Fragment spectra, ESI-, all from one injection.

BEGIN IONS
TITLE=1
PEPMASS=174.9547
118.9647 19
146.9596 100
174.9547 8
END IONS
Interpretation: Likely calcium adduct ion: CaC3H3O6-. A better scan would help confirm this. RT = 10.4 min Energy setting: 30.

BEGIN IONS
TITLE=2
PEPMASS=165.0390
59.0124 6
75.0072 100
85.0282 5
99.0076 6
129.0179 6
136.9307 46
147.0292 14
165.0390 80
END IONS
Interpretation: Peaks explained: 147.0292 C5H7O5-, 129.0179 C5H5O4-, 75.0072 C2H3O3-. [M-H]- of C5H10O6, probably Xylonic acid, O=C(O)C(O)C(O)C(O)CO. Likely class: Organooxygen compounds. RT = 10.5 min Energy setting: 30.
Candidates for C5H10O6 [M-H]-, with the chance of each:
- Xylonic acid, O=C(O)C(O)C(O)C(O)CO, p=0.80
- none of these, p=0.20

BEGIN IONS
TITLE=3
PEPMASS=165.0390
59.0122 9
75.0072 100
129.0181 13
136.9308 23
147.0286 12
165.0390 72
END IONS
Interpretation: Losses from the precursor: H2O to 147.0286, 2 H2O to 129.0181. Fragment formulas: 147.0286 C5H7O5-, 129.0181 C5H5O4-, 75.0072 C2H3O3-, 59.0122 C2H3O2-. [M-H]- of C5H10O6, probably Xylonic acid, O=C(O)C(O)C(O)C(O)CO. RT = 10.4 min Energy setting: 30.
Candidates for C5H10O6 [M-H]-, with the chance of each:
- Xylonic acid, O=C(O)C(O)C(O)C(O)CO, p=0.80
- none of these, p=0.20

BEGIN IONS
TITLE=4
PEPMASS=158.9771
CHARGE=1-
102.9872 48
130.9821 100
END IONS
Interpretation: Likely magnesium adduct ion: MgC3H3O6-. RT = 10.5 min Energy setting: 30.

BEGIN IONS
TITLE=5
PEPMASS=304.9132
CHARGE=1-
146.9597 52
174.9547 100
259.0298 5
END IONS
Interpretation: Reads as inorganic or metal-containing ion. A better scan would help confirm this. RT = 10.4 min Energy setting: 30.

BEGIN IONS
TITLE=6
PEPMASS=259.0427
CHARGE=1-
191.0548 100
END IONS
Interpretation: Tentatively Quinic acid, O=C(O)C1(O)CC(O)C(O)C(O)C1 (C7H12O6, [M-H+HCOONa]-). Another ion of the same compound would help confirm this. RT = 10.4 min Energy setting: 30.

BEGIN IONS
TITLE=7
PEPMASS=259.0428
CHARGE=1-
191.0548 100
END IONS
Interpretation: [M-H+HCOONa]- of C7H12O6, probably Quinic acid, O=C(O)C1(O)CC(O)C(O)C(O)C1. Likely class: Organooxygen compounds. Another ion of the same compound would help confirm this. RT = 10.5 min Energy setting: 30.

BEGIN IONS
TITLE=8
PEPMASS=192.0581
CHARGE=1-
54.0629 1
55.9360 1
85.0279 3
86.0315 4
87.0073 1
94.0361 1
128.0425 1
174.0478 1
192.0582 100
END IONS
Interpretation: Losses from the precursor: H2O to 174.0478, CH2O2 + H2O to 128.0425. Composition C7H11O6-; not identified further. The selected precursor is its M+1 isotope peak. RT = 10.5 min Energy setting: 30.

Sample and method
Source: Homo sapiens
Mass spectrometer: Thermo Q Exactive Plus Orbitrap
Run details: material: jejunum lumen supernatant; method: HILIC, negative mode; time: time point 16; factor: Time point 16
Title: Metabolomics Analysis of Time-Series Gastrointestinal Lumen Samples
